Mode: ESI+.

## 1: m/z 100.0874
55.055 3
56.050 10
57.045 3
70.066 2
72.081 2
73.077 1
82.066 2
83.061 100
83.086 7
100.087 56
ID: Neutral losses: NH3 to 83.061. By mass alone: 83.086 C6H11+, 83.061 C4H7N2+. No confident formula. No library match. It comes off at 18.3 min. CE 30.

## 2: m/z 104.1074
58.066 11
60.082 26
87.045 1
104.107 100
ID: Tentative composition C5H14NO+. It comes off at 18.3 min. CE 30.
Peak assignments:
- m/z 58.066 C3H8N+ (loss of C2H6O)
- m/z 60.082 C3H10N+ (loss of C2H4O)
- m/z 104.107 precursor

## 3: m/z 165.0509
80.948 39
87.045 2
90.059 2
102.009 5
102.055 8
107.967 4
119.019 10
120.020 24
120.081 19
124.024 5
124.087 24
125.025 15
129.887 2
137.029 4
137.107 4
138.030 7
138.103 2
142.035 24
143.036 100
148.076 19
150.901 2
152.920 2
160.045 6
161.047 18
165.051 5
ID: Reads as magnesium adduct ion (MgC6H9N2O2+). This scan alone may not settle the call. It comes off at 18.3 min. CE 30.

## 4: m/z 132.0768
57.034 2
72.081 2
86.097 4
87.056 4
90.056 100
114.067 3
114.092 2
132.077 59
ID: Likely Creatine, CN(CC(=O)O)C(=N)N (C4H9N3O2, [M+H]+). It comes off at 18.3 min. CE 30.
Ranked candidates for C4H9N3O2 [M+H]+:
- 87% Creatine, CN(CC(=O)O)C(=N)N
- 13% something else
Peak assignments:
- m/z 87.056 C3H7N2O+ (loss of CH3NO)
- m/z 90.056 C3H8NO2+ (loss of CH2N2)
- m/z 132.077 precursor

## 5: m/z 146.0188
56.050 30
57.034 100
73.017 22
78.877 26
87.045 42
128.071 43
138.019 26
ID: No confident formula. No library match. It comes off at 18.3 min. CE 30.

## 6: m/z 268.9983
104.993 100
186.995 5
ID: Reads as salt cluster ion (C6H9O6Na4+). It comes off at 18.3 min. CE 30.

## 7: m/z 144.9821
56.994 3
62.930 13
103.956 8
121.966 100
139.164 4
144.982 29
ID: Likely inorganic or metal-containing ion. It comes off at 18.3 min. CE 30.

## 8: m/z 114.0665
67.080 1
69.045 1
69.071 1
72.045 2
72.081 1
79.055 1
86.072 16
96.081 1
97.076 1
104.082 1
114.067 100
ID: Tentatively Creatinine, CN1CC(=O)NC1=N or a related isomer (C4H7N3O, [M+H]+). It comes off at 18.3 min. CE 30.
Ranked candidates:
- 38% Creatinine, CN1CC(=O)NC1=N as [M+H]+
- 7% Creatine, CN(CC(=O)O)C(=N)N as [M+H-H2O]+
- 55% something else
Peak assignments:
- m/z 72.045 C3H6NO+ (loss of CH2N2)
- m/z 86.072 C3H8N3+ (loss of CO)
- m/z 114.067 precursor

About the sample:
Organism or sample type: Mus musculus
MS platform: Thermo Q Exactive HF-X Orbitrap
Sample metadata: treatment: fed (control); genotype: wild type; material: Liver; method: HILIC positive mode; extract: acetonitrile/methanol/water 4/4/2
Project: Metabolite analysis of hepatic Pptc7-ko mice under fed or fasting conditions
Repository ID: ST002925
